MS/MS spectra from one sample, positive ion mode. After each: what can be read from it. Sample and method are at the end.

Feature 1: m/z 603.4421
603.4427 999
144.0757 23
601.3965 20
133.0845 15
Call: Best ion formula, uncertain: C31H64NaO9+. A better scan would help confirm this. RT 10.0 min.

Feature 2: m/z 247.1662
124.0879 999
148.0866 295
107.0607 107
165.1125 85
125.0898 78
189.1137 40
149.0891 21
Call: Best ion formula, uncertain: C12H19N6+. RT 14.3 min.
Peaks: 107.0607 = C6H7N2+; 124.0879 = C6H10N3+; 148.0866 = C8H10N3+ (C4H9N3 lost); 165.1125 = C8H13N4+ (C4H6N2 lost); 189.1137 = C10H13N4+ (C2H6N2 lost)

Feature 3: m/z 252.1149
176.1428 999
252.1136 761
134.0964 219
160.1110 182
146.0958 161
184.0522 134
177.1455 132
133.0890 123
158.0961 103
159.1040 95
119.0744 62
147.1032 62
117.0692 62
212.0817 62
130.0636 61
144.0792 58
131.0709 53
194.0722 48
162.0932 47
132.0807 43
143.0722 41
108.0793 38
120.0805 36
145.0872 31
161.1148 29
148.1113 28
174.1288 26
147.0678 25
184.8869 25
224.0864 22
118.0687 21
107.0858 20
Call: Precursor loses C5H8 to 184.0522. Candidate ion formulas, none certain: C14H19ClNO+ (score 0.43, explains 88%). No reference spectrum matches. RT 14.2 min.

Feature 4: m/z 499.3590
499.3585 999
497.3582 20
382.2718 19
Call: Best ion formula, uncertain: C26H52NaO7+. A better scan would help confirm this. RT 10.5 min.

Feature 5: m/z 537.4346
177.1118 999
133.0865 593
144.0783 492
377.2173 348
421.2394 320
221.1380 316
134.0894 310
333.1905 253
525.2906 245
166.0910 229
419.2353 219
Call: Likely formula C29H60O8 ([M+H]+, ion C29H61O8+). RT 10.1 min.
Possible structures for C29H60O8 [M+H]+ (probability): CCCCCCCCCCCCCCCOCCOCCOCCOCCOCCOCCOCCO (0.44); CC(C)CCCC(C)CCCC(C)CCOCCOCCOCCOCCOCCOCCOCCO (0.03); CCCCCCCCCCCCCOCC(C)OCC(C)OCCOCCOCCOCCOCCO (0.03); not listed (0.50)

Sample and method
Species named by the depositors: Homo sapiens
Acquired on: maXis
Health: no asthma
Material: child mattress dust
Dataset: Mattress Dust
Keywords: asthma
